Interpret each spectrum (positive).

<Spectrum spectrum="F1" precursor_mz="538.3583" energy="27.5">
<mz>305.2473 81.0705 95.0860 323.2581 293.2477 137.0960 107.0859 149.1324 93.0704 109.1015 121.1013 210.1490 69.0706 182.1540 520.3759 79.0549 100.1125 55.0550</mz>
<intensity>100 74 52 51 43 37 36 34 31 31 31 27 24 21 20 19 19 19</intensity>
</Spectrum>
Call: Tentative composition C26H52NO10+.
Annotated peaks: m/z 55.0550 C4H7+ | m/z 69.0706 C5H9+ | m/z 79.0549 C6H7+ | m/z 81.0705 C6H9+ | m/z 93.0704 C7H9+ | m/z 95.0860 C7H11+ | m/z 107.0859 C8H11+ | m/z 109.1015 C8H13+ | m/z 121.1013 C9H13+ | m/z 137.0960 C9H13O+ | m/z 149.1324 C11H17+ | m/z 182.1540 C11H20NO+ | m/z 210.1490 C12H20NO2+ | m/z 293.2477 C19H33O2+

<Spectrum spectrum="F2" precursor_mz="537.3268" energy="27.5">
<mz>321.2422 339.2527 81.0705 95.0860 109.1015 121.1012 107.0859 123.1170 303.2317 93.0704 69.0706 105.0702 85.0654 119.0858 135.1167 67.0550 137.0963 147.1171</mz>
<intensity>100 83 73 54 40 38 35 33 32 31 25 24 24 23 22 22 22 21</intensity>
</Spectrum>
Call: Fragments with one fitting formula: 147.1171 C11H15+, 137.0963 C9H13O+, 135.1167 C10H15+, 123.1170 C9H15+, 121.1012 C9H13+, 119.0858 C9H11+, 109.1015 C8H13+, 107.0859 C8H11+, 105.0702 C8H9+, 95.0860 C7H11+, 93.0704 C7H9+, 85.0654 C5H9O+, 81.0705 C6H9+.

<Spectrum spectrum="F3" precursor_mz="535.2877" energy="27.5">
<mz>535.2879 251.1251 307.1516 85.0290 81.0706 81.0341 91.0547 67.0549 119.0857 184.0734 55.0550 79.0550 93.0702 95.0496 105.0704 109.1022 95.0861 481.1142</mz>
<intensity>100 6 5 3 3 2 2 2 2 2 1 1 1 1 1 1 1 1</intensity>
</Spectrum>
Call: Fragments with one fitting formula: 119.0857 C9H11+, 105.0704 C8H9+, 95.0861 C7H11+, 95.0496 C6H7O+, 93.0702 C7H9+, 91.0547 C7H7+, 85.0290 C4H5O2+, 81.0706 C6H9+, 81.0341 C5H5O+, 67.0549 C5H7+. Possible markers: 91.0547 (benzyl or tropylium). Formula candidates: C27H44NaO9+, score 0.17.

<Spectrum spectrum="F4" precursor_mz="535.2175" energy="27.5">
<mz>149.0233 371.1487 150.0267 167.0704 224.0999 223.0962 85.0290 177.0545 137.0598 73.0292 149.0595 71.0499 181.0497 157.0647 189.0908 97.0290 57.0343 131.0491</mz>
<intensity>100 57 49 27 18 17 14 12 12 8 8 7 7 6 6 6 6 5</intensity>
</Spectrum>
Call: Ion C27H35O11+, likely [M+H]+ of C27H34O11; structure open.
Annotated peaks: m/z 57.0343 C3H5O+ | m/z 71.0499 C4H7O+ | m/z 73.0292 C3H5O2+ | m/z 85.0290 C4H5O2+ | m/z 97.0290 C5H5O2+ | m/z 131.0491 C9H7O+ | m/z 137.0598 C8H9O2+ | m/z 149.0233 C8H5O3+ | m/z 149.0595 C9H9O2+ | m/z 157.0647 C11H9O+ | m/z 167.0704 C9H11O3+ | m/z 177.0545 C10H9O3+ | m/z 181.0497 C9H9O4+ | m/z 189.0908 C12H13O2+ | m/z 223.0962 C12H15O4+ | m/z 371.1487 C21H23O6+ (loss of C6H12O5)
Possible structures for C27H34O11 [M+H]+ (probability): COc1cc(C2OCC3C(c4cc(OC)c(O)c(OC)c4)OCC23)ccc1OC1OC(C)C(O)C(O)C1O (in silico) (0.12) | not listed (0.88)

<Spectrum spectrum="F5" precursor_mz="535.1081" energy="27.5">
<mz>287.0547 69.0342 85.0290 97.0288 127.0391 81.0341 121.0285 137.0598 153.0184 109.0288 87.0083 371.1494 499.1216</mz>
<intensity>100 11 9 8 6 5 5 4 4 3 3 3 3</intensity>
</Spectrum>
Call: [M+H]+ of C24H22O14; probably UNII-Y21Y84KXUM, O=C(O)CC(=O)OCC1OC(Oc2c(-c3ccc(O)cc3)oc3cc(O)cc(O)c3c2=O)C(O)C(O)C1O or a near isomer. Likely class: Flavonoids.
Annotated peaks: m/z 69.0342 C4H5O+ | m/z 81.0341 C5H5O+ | m/z 85.0290 C4H5O2+ | m/z 97.0288 C5H5O2+ | m/z 121.0285 C7H5O2+ | m/z 127.0391 C6H7O3+ | m/z 137.0598 C8H9O2+ | m/z 287.0547 C15H11O6+
Possible structures for C24H22O14 [M+H]+ (probability): UNII-Y21Y84KXUM, O=C(O)CC(=O)OCC1OC(Oc2c(-c3ccc(O)cc3)oc3cc(O)cc(O)c3c2=O)C(O)C(O)C1O (0.73) | not listed (0.27)

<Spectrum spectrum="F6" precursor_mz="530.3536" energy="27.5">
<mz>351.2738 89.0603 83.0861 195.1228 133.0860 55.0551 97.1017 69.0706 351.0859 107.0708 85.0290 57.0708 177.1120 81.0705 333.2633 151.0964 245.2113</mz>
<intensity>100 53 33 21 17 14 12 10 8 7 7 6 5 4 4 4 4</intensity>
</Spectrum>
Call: Formula candidates: C24H52NO11+, score 0.59. If right, neutral C24H48O11, [M+NH4]+. Assuming C24H52NO11+: main product ions: 351.2738 C18H39O6+, 195.1228 C8H19O5+, 177.1120 C8H17O4+, 133.0860 C6H13O3+, 107.0708 C4H11O3+, 97.1017 C7H13+, 89.0603 C4H9O2+, 85.0290 C4H5O2+, 83.0861 C6H11+, 81.0705 C6H9+, 69.0706 C5H9+, 57.0708 C4H9+, 55.0551 C4H7+.

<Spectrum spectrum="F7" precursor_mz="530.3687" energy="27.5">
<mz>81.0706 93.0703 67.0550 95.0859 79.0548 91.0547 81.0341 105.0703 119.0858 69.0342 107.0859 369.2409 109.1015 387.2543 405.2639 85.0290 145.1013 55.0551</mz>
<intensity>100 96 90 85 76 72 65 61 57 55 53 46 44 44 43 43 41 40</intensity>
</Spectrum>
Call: Ion C28H52NO8+, likely [M+NH4]+ of C28H48O8; structure open.
Annotated peaks: m/z 55.0551 C4H7+ | m/z 67.0550 C5H7+ | m/z 69.0342 C4H5O+ | m/z 79.0548 C6H7+ | m/z 81.0341 C5H5O+ | m/z 81.0706 C6H9+ | m/z 85.0290 C4H5O2+ | m/z 91.0547 C7H7+ | m/z 93.0703 C7H9+ | m/z 95.0859 C7H11+ | m/z 105.0703 C8H9+ | m/z 107.0859 C8H11+ | m/z 109.1015 C8H13+ | m/z 119.0858 C9H11+ | m/z 145.1013 C11H13+

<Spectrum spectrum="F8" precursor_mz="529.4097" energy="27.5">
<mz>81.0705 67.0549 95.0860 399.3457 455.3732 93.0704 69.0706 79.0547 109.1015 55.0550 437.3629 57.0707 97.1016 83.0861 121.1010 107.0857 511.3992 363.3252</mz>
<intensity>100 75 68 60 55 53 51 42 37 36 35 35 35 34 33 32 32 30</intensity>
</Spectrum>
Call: Tentative composition C30H57O7+.
Annotated peaks: m/z 55.0550 C4H7+ | m/z 57.0707 C4H9+ | m/z 67.0549 C5H7+ | m/z 69.0706 C5H9+ | m/z 79.0547 C6H7+ | m/z 81.0705 C6H9+ | m/z 83.0861 C6H11+ | m/z 93.0704 C7H9+ | m/z 95.0860 C7H11+ | m/z 97.1016 C7H13+ | m/z 107.0857 C8H11+ | m/z 109.1015 C8H13+ | m/z 121.1010 C9H13+ | m/z 363.3252 C24H43O2+ (loss of C6H14O5) | m/z 437.3629 C27H49O4+ (loss of C3H8O3) | m/z 455.3732 C27H51O5+ (loss of C3H6O2) | m/z 511.3992 C30H55O6+ (loss of H2O)

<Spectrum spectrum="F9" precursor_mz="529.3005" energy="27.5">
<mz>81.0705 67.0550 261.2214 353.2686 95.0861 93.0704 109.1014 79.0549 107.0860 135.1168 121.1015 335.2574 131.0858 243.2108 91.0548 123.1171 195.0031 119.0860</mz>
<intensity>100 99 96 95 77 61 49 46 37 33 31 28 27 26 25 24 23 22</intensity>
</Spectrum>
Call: Ion C27H45O10+, likely [M+H]+ of C27H44O10; structure open.
Annotated peaks: m/z 67.0550 C5H7+ | m/z 79.0549 C6H7+ | m/z 81.0705 C6H9+ | m/z 91.0548 C7H7+ | m/z 93.0704 C7H9+ | m/z 95.0861 C7H11+ | m/z 107.0860 C8H11+ | m/z 109.1014 C8H13+ | m/z 119.0860 C9H11+ | m/z 121.1015 C9H13+ | m/z 123.1171 C9H15+ | m/z 131.0858 C10H11+ | m/z 135.1168 C10H15+ | m/z 243.2108 C18H27+ | m/z 261.2214 C18H29O+ | m/z 335.2574 C21H35O3+ (loss of C6H10O7) | m/z 353.2686 C21H37O4+ (loss of C6H8O6)
Possible structures for C27H44O10 [M+H]+ (probability): CCC=CCC=CCC=CCCCCCCCC(=O)OCC(O)COC1OC(C(=O)O)C(O)C(O)C1O (in silico) (0.13) | not listed (0.87)

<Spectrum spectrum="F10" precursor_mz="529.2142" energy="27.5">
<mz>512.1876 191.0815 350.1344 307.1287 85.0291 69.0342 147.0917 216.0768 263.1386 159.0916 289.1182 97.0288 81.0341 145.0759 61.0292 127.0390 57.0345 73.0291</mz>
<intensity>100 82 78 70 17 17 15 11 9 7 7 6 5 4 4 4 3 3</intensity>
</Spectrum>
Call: Ion C22H33N4O11+, likely [M+NH4]+ of C22H29N3O11; structure open.
Annotated peaks: m/z 69.0342 C4H5O+ | m/z 81.0341 C5H5O+ | m/z 85.0291 C4H5O2+ | m/z 97.0288 C5H5O2+ | m/z 147.0917 C9H11N2+ | m/z 159.0916 C10H11N2+ | m/z 191.0815 C10H11N2O2+ | m/z 216.0768 C11H10N3O2+ | m/z 263.1386 C14H19N2O3+ | m/z 289.1182 C15H17N2O4+ | m/z 307.1287 C15H19N2O5+ | m/z 350.1344 C16H20N3O6+ (loss of C6H13NO5) | m/z 512.1876 C22H30N3O11+ (loss of NH3)

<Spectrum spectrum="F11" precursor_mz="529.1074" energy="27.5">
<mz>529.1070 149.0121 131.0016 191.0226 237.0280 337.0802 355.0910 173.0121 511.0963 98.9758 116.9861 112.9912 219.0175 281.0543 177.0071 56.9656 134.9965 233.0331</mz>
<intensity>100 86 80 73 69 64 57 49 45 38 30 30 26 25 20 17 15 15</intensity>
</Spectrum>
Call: Not annotated.

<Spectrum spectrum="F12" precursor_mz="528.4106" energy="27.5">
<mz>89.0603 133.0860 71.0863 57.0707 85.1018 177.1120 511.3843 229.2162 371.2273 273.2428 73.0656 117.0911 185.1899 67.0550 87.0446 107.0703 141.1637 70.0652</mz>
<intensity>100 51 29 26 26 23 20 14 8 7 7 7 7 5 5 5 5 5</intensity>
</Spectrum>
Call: [M+NH4]+ of C26H54O9; a weak lead is CCCCCCCCCCOCCOCCOCCOCCOCCOCCOCCOCCO or something close to it.
Annotated peaks: m/z 57.0707 C4H9+ | m/z 67.0550 C5H7+ | m/z 71.0863 C5H11+ | m/z 73.0656 C4H9O+ | m/z 85.1018 C6H13+ | m/z 87.0446 C4H7O2+ | m/z 89.0603 C4H9O2+ | m/z 107.0703 C4H11O3+ | m/z 117.0911 C6H13O2+ | m/z 133.0860 C6H13O3+ | m/z 141.1637 C10H21+ | m/z 177.1120 C8H17O4+ | m/z 185.1899 C12H25O+ | m/z 229.2162 C14H29O2+ | m/z 273.2428 C16H33O3+ | m/z 371.2273 C16H35O9+ (loss of C10H23N) | m/z 511.3843 C26H55O9+ (loss of NH3)
Possible structures for C26H54O9 [M+NH4]+ (probability): CCCCCCCCCCOCCOCCOCCOCCOCCOCCOCCOCCO (0.70) | not listed (0.30)

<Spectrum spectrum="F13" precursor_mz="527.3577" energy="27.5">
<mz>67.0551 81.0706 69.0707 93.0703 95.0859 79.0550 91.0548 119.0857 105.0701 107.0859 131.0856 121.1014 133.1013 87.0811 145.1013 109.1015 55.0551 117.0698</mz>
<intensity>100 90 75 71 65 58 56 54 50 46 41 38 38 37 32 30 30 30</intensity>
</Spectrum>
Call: Fragments with one fitting formula: 145.1013 C11H13+, 133.1013 C10H13+, 131.0856 C10H11+, 121.1014 C9H13+, 119.0857 C9H11+, 117.0698 C9H9+, 109.1015 C8H13+, 107.0859 C8H11+, 105.0701 C8H9+, 95.0859 C7H11+, 93.0703 C7H9+, 91.0548 C7H7+, 87.0811 C5H11O+, 81.0706 C6H9+. Possible markers: 91.0548 (benzyl or tropylium).

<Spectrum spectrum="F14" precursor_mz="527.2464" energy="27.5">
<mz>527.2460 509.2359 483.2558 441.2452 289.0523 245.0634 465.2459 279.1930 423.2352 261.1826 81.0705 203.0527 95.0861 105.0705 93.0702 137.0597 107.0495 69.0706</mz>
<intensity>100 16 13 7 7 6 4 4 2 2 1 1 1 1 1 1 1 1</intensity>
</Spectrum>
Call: Ion C24H40NaO11+, likely [M+Na]+ of C24H40O11; structure open.
Annotated peaks: m/z 69.0706 C5H9+ | m/z 81.0705 C6H9+ | m/z 93.0702 C7H9+ | m/z 95.0861 C7H11+ | m/z 105.0705 C8H9+ | m/z 107.0495 C7H7O+ | m/z 137.0597 C8H9O2+ | m/z 203.0527 C6H12NaO6+ | m/z 245.0634 C8H14NaO7+ | m/z 261.1826 C15H26NaO2+ | m/z 279.1930 C15H28NaO3+ | m/z 423.2352 C21H36NaO7+ (loss of C3H4O4) | m/z 441.2452 C21H38NaO8+ (loss of C3H2O3) | m/z 465.2459 C23H38NaO8+ (loss of CH2O3) | m/z 483.2558 C23H40NaO9+ (loss of CO2) | m/z 509.2359 C24H38NaO10+ (loss of H2O) | m/z 527.2460 C24H40NaO11+ precursor

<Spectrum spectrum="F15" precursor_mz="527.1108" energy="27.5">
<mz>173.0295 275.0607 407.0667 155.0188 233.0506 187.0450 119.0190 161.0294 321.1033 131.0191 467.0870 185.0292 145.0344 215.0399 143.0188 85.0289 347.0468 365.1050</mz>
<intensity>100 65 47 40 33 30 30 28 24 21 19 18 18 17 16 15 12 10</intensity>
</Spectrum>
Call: Precursor loses C6H12O6 to 347.0468. Fragments with one fitting formula: 85.0289 C4H5O2+.

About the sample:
Source given for the study: Lespedeza thunbergii subsp. Formosa
Instrument: Q Exactive
Data set: Reference metabolome of Lespedeza thunbergii subsp. Formosa, several tissues, redundant spectra removed
